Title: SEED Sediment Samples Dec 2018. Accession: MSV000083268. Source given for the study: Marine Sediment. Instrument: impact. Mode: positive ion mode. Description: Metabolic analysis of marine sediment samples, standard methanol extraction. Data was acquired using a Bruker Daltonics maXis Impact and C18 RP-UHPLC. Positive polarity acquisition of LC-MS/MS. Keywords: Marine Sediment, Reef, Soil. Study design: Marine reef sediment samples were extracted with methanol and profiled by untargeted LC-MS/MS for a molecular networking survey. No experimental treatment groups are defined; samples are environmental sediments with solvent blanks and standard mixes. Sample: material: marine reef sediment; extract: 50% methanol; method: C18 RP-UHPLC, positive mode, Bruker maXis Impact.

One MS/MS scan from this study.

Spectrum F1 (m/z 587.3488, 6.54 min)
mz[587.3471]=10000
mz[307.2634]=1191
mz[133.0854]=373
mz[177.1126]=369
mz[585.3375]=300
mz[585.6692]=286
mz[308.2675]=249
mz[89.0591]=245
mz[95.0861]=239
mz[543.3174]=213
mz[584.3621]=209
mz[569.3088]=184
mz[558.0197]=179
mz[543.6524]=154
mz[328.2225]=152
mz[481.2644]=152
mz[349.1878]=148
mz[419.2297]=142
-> Low-mass fragments fit 133.0854 C6H13O3+, 89.0591 C4H9O2+.
